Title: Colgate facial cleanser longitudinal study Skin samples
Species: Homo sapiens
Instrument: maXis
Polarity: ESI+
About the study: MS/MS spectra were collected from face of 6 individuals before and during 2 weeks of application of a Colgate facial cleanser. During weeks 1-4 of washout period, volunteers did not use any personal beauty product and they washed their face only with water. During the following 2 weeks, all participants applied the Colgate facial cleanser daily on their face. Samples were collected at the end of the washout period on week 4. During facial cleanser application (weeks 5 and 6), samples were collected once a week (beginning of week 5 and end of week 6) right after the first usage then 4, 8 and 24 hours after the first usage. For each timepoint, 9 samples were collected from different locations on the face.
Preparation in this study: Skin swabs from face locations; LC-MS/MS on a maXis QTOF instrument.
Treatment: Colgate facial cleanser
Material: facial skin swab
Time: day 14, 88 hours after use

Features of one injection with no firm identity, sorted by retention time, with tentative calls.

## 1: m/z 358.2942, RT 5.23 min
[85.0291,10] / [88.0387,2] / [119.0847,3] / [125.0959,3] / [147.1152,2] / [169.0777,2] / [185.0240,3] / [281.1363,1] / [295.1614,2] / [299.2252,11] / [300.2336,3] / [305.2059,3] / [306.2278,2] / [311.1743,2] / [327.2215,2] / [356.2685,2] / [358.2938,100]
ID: Tentative composition C20H40NO4+.

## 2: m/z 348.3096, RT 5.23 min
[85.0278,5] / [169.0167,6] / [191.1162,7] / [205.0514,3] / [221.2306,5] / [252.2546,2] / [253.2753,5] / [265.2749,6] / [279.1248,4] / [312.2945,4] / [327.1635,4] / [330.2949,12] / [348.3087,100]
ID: Tentative composition C19H42NO4+. This ion alone may not settle the call.

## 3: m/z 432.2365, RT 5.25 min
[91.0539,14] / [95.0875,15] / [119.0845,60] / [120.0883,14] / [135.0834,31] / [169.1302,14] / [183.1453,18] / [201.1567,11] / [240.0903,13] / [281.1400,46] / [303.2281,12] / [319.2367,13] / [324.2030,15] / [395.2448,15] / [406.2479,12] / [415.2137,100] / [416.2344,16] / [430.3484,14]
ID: The ion is C24H34NO6+. This scan alone may not settle the call.

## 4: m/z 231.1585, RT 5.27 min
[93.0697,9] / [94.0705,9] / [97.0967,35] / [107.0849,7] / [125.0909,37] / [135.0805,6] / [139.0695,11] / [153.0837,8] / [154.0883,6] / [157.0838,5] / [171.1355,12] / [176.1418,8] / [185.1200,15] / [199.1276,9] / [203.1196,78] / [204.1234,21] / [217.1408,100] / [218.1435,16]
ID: Likely formula C12H22O4 ([M+H]+, ion C12H23O4+). Much of the strong signal is not assigned to this ion.

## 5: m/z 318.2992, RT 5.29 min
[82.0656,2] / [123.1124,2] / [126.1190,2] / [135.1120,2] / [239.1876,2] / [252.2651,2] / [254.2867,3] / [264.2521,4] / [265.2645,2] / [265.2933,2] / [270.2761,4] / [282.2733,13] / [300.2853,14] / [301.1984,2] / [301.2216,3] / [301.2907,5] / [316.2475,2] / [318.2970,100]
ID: Tentative composition C18H40NO3+.

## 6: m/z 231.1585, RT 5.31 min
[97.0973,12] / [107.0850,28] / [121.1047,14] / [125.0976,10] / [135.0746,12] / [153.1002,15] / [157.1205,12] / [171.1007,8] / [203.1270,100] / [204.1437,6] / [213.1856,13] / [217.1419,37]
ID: Likely formula C12H22O4 ([M+H]+, ion C12H23O4+). Estimated probability 0.83.
Chance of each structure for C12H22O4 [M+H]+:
  0.43 9-O-ethyl 1-O-methyl nonanedioate, CCOC(=O)CCCCCCCC(=O)OC
  0.16 10-ethoxy-10-oxodecanoic acid, CCOC(=O)CCCCCCCCC(=O)O
  0.05 ethyl 8-acetyloxyoctanoate, CCOC(=O)CCCCCCCOC(C)=O
  0.05 ethyl 5-acetyloxyoctanoate, CCCC(CCCC(=O)OCC)OC(C)=O
  0.31 not listed
Peak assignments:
  107.0850: C8H11+
  171.1007: C9H15O3+ (loss of C3H8O)
  203.1270: C10H19O4+ (loss of C2H4)
  217.1419: C11H21O4+ (loss of CH2)

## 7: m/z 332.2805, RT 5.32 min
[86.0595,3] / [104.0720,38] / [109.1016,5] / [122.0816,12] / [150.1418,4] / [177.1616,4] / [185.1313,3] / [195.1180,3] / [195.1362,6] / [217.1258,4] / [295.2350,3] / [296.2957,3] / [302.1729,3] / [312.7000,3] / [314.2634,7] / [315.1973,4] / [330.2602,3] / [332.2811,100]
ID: Tentative composition C18H38NO4+.

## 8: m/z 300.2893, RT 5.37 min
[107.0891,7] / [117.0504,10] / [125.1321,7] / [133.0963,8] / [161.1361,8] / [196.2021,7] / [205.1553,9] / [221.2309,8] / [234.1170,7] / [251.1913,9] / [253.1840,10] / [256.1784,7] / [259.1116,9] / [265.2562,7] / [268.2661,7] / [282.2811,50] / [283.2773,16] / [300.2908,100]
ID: The ion is C18H38NO2+.
